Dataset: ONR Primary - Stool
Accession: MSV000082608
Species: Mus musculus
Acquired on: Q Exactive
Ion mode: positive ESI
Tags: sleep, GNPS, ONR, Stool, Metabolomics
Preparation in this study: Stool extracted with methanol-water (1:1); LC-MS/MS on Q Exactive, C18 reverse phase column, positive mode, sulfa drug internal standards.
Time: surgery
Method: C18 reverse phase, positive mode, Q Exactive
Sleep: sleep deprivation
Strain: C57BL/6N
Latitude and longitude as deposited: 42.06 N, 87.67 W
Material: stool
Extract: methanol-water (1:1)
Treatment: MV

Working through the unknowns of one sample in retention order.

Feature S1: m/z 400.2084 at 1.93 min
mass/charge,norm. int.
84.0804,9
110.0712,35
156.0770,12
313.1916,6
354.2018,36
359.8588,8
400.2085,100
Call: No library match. Tentative formulas, best first: C18H30N3O7+ (score 0.13, explains 78%). Fragments with one fitting formula: 110.0712 C5H8N3+, 84.0804 C5H10N+. Often a marker: 110.0712 (histidine immonium), 84.0804 (lysine or pipecolate immonium); isomers are possible.

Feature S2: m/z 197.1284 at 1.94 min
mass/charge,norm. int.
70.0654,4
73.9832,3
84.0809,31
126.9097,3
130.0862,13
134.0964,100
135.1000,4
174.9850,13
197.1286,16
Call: [M+H]+ of C10H16N2O2, probably alpha-Amino-1H-pyrrole-1-hexanoic acid, NC(CCCCn1cccc1)C(=O)O. Likely class: Carboxylic acids and derivatives. Confidence 0.72.
Assigned peaks: 70.0654: C4H8N+ | 84.0809: C5H10N+ | 130.0862: C6H12NO2+ (piece *CCCCC(N)C(=O)O) | 134.0964: C9H12N+ | 197.1286: C10H17N2O2+ precursor
Candidates for C10H16N2O2 [M+H]+, with the chance of each: alpha-Amino-1H-pyrrole-1-hexanoic acid, NC(CCCCn1cccc1)C(=O)O: 0.72 | other: 0.28

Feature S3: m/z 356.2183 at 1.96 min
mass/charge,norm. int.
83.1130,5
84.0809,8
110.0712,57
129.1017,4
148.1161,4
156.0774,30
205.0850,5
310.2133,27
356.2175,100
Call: Ion formula probably C17H30N3O5+. This scan alone may not settle the call. Confidence 0.84.
Assigned peaks: 84.0809: C5H10N+ | 110.0712: C5H8N3+ | 129.1017: C6H13N2O+ | 156.0774: C6H10N3O2+ | 310.2133: C16H28N3O3+ | 356.2175: C17H30N3O5+ precursor

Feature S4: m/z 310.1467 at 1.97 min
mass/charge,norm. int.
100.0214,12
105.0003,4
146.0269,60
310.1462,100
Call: Ion formula probably C16H24NO3S+. This scan alone may not settle the call. Confidence 0.76.
Assigned peaks: 100.0214: C4H6NS+ | 105.0003: C3H5O2S+ | 146.0269: C5H8NO2S+ | 310.1462: C16H24NO3S+ precursor

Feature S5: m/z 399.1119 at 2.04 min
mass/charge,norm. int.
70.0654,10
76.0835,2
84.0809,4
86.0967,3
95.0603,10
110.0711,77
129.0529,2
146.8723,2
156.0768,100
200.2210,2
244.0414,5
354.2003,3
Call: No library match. Tentative formulas, best first: C19H19N4O4S+ (score 0.58, explains 84%). If right, neutral C19H18N4O4S, [M+H]+. Assuming C19H19N4O4S+: main product ions: 156.0768 C6H10N3O2+, 110.0711 C5H8N3+, 95.0603 C5H7N2+, 70.0654 C4H8N+.

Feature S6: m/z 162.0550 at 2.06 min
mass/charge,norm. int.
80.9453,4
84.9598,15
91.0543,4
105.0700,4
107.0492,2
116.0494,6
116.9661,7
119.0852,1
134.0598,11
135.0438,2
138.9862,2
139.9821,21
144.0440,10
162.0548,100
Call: Ion formula probably C9H8NO2+. May be an in-source fragment.

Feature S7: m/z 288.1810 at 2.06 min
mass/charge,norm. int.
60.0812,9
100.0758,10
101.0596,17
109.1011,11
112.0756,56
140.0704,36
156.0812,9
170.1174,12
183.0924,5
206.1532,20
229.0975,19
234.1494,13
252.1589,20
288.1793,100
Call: C14H26NO5+; most likely C14H25NO5 as [M+H]+. No structure assigned. This scan alone may not settle the call. Confidence 0.76.
Assigned peaks: 60.0812: C3H10N+ | 100.0758: C5H10NO+ | 101.0596: C5H9O2+ | 109.1011: C8H13+ | 112.0756: C6H10NO+ | 140.0704: C7H10NO2+ | 156.0812: C11H10N+ | 170.1174: C9H16NO2+ | 206.1532: C13H20NO+ | 234.1494: C14H20NO2+ | 252.1589: C14H22NO3+ | 288.1793: C14H26NO5+ precursor

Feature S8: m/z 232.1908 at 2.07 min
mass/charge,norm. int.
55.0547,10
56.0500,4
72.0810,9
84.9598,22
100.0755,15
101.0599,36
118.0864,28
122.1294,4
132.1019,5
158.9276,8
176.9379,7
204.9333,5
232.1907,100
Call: Ion formula probably C12H26NO3+. Confidence 0.58.
Assigned peaks: 55.0547: C4H7+ | 56.0500: C3H6N+ | 72.0810: C4H10N+ | 100.0755: C5H10NO+ | 101.0599: C5H9O2+ | 118.0864: C5H12NO2+ | 132.1019: C6H14NO2+ | 232.1907: C12H26NO3+ precursor

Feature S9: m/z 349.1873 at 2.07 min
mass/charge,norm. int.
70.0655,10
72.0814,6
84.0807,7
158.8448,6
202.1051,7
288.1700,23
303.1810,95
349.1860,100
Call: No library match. Tentative formulas, best first: C17H25N4O4+ (score 0.20, explains 83%). Neutral losses: CH2O2 to 303.1810. Fragments with one fitting formula: 84.0807 C5H10N+, 70.0655 C4H8N+.

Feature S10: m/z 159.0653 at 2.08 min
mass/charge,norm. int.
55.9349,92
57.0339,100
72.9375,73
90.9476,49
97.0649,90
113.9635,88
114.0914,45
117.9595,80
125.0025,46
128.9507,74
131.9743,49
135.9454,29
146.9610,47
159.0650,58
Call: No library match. No formula scored well. Fragments with one fitting formula: 97.0649 C6H9O+, 57.0339 C3H5O+.

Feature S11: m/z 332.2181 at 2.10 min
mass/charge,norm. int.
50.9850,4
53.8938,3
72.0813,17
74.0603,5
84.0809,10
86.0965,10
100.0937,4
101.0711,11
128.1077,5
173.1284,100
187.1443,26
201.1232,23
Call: C15H30N3O5+; most likely C15H29N3O5 as [M+H]+. No structure assigned. Confidence 0.97.
Assigned peaks: 72.0813: C4H10N+ | 74.0603: C3H8NO+ | 84.0809: C5H10N+ | 86.0965: C5H12N+ | 101.0711: C4H9N2O+ | 128.1077: C7H14NO+ | 173.1284: C8H17N2O2+ | 187.1443: C9H19N2O2+ | 201.1232: C9H17N2O3+
Candidates for C15H29N3O5 [M+H]+, with the chance of each: Thr-Val-Leu, CC(C)CC(NC(=O)C(NC(=O)C(N)C(C)O)C(C)C)C(=O)O: 0.21 | Thr-Val-Ile, CCC(C)C(NC(=O)C(NC(=O)C(N)C(C)O)C(C)C)C(=O)O: 0.09 | other: 0.70

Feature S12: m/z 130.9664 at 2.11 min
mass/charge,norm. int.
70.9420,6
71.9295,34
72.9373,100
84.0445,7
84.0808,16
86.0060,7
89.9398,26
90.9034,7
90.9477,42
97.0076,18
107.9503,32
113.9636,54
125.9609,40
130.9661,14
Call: Reads as inorganic or metal-containing ion. Confidence 0.80.

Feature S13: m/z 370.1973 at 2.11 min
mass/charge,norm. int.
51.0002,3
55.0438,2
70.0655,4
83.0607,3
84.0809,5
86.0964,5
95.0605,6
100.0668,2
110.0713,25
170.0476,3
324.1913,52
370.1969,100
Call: C17H28N3O6+; most likely C17H27N3O6 as [M+H]+. No structure assigned. Likely class: Carboxylic acids and derivatives. Confidence 0.87.
Assigned peaks: 70.0655: C4H8N+ | 83.0607: C4H7N2+ | 84.0809: C5H10N+ | 86.0964: C5H12N+ | 95.0605: C5H7N2+ | 110.0713: C5H8N3+ | 324.1913: C16H26N3O4+ | 370.1969: C17H28N3O6+ precursor
Candidates for C17H27N3O6 [M+H]+, with the chance of each: O=C(O)CCCCCCCCC(O)C(=O)NC(Cc1cnc[nH]1)C(=O)O (in silico): 0.09 | O=C(O)CCCCCCCC(O)CC(=O)NC(Cc1cnc[nH]1)C(=O)O (in silico): 0.05 | other: 0.86

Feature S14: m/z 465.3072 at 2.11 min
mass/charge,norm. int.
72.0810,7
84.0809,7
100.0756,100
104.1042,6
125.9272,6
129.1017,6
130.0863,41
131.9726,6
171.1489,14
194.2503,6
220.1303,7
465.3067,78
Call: Ion formula probably C24H41N4O5+. This scan alone may not settle the call. Confidence 0.74.
Assigned peaks: 72.0810: C4H10N+ | 84.0809: C5H10N+ | 100.0756: C5H10NO+ | 129.1017: C6H13N2O+ | 130.0863: C6H12NO2+ | 171.1489: C9H19N2O+ | 465.3067: C24H41N4O5+ precursor

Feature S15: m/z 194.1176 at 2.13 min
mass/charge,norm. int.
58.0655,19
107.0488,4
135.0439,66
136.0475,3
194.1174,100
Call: C11H16NO2+; most likely C11H16NO2 as [M]+. No structure assigned. Confidence 0.88.
Assigned peaks: 58.0655: C3H8N+ | 107.0488: C7H7O+ | 135.0439: C8H7O2+ | 194.1174: C11H16NO2+ precursor
Candidates for C11H16NO2 [M]+, with the chance of each: (4-carboxyphenyl)methyl-trimethylazanium, C[N+](C)(C)Cc1ccc(C(=O)O)cc1: 0.50 | (3-carboxyphenyl)methyl-trimethylazanium, C[N+](C)(C)Cc1cccc(C(=O)O)c1: 0.06 | other: 0.44

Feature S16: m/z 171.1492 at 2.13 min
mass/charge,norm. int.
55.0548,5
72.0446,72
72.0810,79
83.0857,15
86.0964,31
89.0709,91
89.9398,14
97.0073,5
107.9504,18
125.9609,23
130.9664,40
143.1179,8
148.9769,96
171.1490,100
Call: C9H19N2O+; most likely C9H18N2O as [M+H]+. No structure assigned. Confidence 0.96.
Assigned peaks: 55.0548: C4H7+ | 72.0446: C3H6NO+ | 72.0810: C4H10N+ | 83.0857: C6H11+ | 86.0964: C5H12N+ | 89.0709: C3H9N2O+ | 143.1179: C7H15N2O+ | 171.1490: C9H19N2O+ precursor

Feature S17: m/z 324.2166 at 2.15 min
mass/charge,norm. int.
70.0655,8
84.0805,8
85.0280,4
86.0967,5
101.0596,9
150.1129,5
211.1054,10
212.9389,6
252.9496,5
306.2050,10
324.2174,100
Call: [M+H]+ of C18H29NO4; best candidate, uncertain: CCC(O)c1ccc(OCC(O)CN2CCCCC2)c(OC)c1. Confidence 0.59.
Assigned peaks: 70.0655: C4H8N+ | 84.0805: C5H10N+ | 85.0280: C4H5O2+ | 86.0967: C5H12N+ | 101.0596: C5H9O2+ | 150.1129: C6H16NO3+ | 306.2050: C18H28NO3+ | 324.2174: C18H30NO4+ precursor
Candidates for C18H29NO4 [M+H]+, with the chance of each: CCC(O)c1ccc(OCC(O)CN2CCCCC2)c(OC)c1: 0.59 | other: 0.41

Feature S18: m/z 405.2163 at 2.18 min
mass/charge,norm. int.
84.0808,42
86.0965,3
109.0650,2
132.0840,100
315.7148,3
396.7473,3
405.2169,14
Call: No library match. Tentative formulas, best first: C17H33N4O5S+ (score 0.28, explains 81%). Fragments with one fitting formula: 84.0808 C5H10N+. Often a marker: 84.0808 (lysine or pipecolate immonium); isomers are possible.

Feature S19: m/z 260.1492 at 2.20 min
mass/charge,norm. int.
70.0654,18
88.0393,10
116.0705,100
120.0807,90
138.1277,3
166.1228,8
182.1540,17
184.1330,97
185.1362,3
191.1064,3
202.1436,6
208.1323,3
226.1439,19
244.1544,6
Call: Ion formula probably C12H22NO5+. Confidence 0.88.
Assigned peaks: 70.0654: C4H8N+ | 88.0393: C3H6NO2+ | 116.0705: C5H10NO2+ | 120.0807: C8H10N+ | 166.1228: C10H16NO+ | 182.1540: C11H20NO+ | 184.1330: C10H18NO2+ | 202.1436: C10H20NO3+

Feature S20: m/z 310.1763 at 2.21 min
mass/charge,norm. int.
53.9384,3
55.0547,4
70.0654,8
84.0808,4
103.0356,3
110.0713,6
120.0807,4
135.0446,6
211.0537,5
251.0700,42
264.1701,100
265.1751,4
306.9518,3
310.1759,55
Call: Ion formula probably C15H24N3O4+. Confidence 0.74.
Assigned peaks: 70.0654: C4H8N+ | 84.0808: C5H10N+ | 110.0713: C5H8N3+ | 120.0807: C8H10N+ | 135.0446: C8H7O2+ | 264.1701: C14H22N3O2+ | 310.1759: C15H24N3O4+ precursor
Candidates for C15H23N3O4 [M+H]+, with the chance of each: CC(=O)CCCCCCC(=O)NC(Cc1cnc[nH]1)C(=O)O (in silico): 0.07 | CCCCCCCC(=O)C(=O)NC(Cc1cnc[nH]1)C(=O)O (in silico): 0.05 | O=CCCCCCCCC(=O)NC(Cc1cnc[nH]1)C(=O)O (in silico): 0.05 | other: 0.83

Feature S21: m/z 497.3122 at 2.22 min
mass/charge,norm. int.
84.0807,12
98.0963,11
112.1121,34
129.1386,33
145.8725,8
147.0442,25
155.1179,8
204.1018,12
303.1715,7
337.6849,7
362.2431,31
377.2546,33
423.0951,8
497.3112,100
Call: C28H41N4O4+; most likely C28H40N4O4 as [M+H]+. No structure assigned. Confidence 0.90.
Assigned peaks: 84.0807: C5H10N+ | 98.0963: C6H12N+ | 112.1121: C7H14N+ | 129.1386: C7H17N2+ | 147.0442: C9H7O2+ | 155.1179: C8H15N2O+ | 204.1018: C12H14NO2+ | 303.1715: C20H21N3+• | 362.2431: C20H32N3O3+ | 377.2546: C20H33N4O3+ | 497.3112: C28H41N4O4+ precursor
Candidates for C28H40N4O4 [M+H]+, with the chance of each: O=C1CC(c2ccc(O)cc2)NCCCNCCCCN(C(=O)CCc2ccc(O)cc2)CCCN1 (in silico): 0.20 | other: 0.80

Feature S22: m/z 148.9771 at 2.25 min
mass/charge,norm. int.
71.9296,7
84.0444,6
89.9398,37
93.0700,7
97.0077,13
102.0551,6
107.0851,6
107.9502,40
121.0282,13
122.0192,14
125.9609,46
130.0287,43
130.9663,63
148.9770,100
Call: Reads as inorganic or metal-containing ion. Confidence 0.80.

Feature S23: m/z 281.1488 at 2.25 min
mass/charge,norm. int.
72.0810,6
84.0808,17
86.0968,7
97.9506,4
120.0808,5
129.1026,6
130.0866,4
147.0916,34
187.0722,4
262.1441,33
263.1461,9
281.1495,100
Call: Ion formula probably C14H21N2O4+. The call may need more than this one scan. Confidence 0.74.
Assigned peaks: 72.0810: C4H10N+ | 84.0808: C5H10N+ | 86.0968: C5H12N+ | 120.0808: C8H10N+ | 129.1026: C6H13N2O+ | 130.0866: C6H12NO2+ | 147.0916: C9H11N2+ | 187.0722: C7H11N2O4+ | 281.1495: C14H21N2O4+ precursor
Candidates, with the chance of each: C[N+](C)(C)CC(=O)NC(Cc1ccc(O)cc1)C(=O)O as [M]+: 0.30 | Val-Tyr, CC(C)C(N)C(=O)NC(Cc1ccc(O)cc1)C(=O)O as [M+H]+: 0.06 | other: 0.64

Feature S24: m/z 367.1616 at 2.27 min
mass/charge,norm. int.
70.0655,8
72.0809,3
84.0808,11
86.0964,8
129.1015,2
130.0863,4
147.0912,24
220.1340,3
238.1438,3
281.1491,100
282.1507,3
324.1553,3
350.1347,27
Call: Ion formula probably C16H23N4O6+. This scan alone may not settle the call. Confidence 0.76.
Assigned peaks: 70.0655: C4H8N+ | 84.0808: C5H10N+ | 86.0964: C5H12N+ | 130.0863: C6H12NO2+ | 147.0912: C9H11N2+ | 281.1491: C14H21N2O4+ | 350.1347: C16H20N3O6+

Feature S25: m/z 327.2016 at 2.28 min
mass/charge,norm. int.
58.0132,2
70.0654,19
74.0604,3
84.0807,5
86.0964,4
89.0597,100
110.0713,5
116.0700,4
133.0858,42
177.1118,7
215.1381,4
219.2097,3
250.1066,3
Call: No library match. Tentative formulas, best first: C15H27N4O4+ (score 0.53, explains 87%). If right, neutral C15H26N4O4, [M+H]+. Assuming C15H27N4O4+: fragments: 110.0713 C5H8N3+, 86.0964 C5H12N+, 84.0807 C5H10N+, 70.0654 C4H8N+.

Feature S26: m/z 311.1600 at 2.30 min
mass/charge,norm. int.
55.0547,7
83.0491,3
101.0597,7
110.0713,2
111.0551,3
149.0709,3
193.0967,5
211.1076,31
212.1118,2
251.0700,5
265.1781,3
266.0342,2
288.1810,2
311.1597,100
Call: Ion formula probably C15H23N2O5+. This scan alone may not settle the call. Confidence 0.64.
Assigned peaks: 55.0547: C4H7+ | 83.0491: C5H7O+ | 101.0597: C5H9O2+ | 111.0551: C5H7N2O+ | 149.0709: C8H9N2O+ | 193.0967: C10H13N2O2+ | 211.1076: C10H15N2O3+ | 311.1597: C15H23N2O5+ precursor

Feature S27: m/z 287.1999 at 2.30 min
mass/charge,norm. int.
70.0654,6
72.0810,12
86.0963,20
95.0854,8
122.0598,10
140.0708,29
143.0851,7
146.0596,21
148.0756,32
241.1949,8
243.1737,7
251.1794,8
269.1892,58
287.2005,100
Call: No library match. No formula scored well. Neutral losses: H2O to 269.1892, 2 H2O to 251.1794, CH2O2 to 241.1949. Fragments with one fitting formula: 143.0851 C11H11+, 95.0854 C7H11+, 86.0963 C5H12N+, 72.0810 C4H10N+, 70.0654 C4H8N+. Often a marker: 86.0963 (leucine or isoleucine immonium); isomers are possible.

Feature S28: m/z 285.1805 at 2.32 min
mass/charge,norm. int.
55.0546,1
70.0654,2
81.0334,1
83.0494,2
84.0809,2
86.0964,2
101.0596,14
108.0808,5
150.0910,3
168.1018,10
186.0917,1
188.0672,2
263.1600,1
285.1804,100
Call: Ion formula probably C14H25N2O4+. Confidence 0.58.
Assigned peaks: 55.0546: C4H7+ | 70.0654: C4H8N+ | 81.0334: C5H5O+ | 83.0494: C5H7O+ | 84.0809: C5H10N+ | 86.0964: C5H12N+ | 101.0596: C5H9O2+ | 108.0808: C7H10N+ | 150.0910: C9H12NO+ | 168.1018: C9H14NO2+ | 186.0917: C12H12NO+ | 285.1804: C14H25N2O4+ precursor
Candidates for C14H24N2O4 [M+H]+, with the chance of each: O=C(O)CCCCN=CCCC=NCCCCC(=O)O (in silico): 0.13 | other: 0.87

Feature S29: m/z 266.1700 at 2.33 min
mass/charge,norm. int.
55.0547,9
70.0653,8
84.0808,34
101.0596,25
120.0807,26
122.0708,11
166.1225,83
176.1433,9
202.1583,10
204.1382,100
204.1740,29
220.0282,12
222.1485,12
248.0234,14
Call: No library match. No formula scored well. Fragments with one fitting formula: 122.0708 C6H8N3+, 120.0807 C8H10N+, 101.0596 C5H9O2+, 84.0808 C5H10N+, 70.0653 C4H8N+, 55.0547 C4H7+. Often a marker: 120.0807 (phenylalanine immonium), 84.0808 (lysine or pipecolate immonium); isomers are possible.
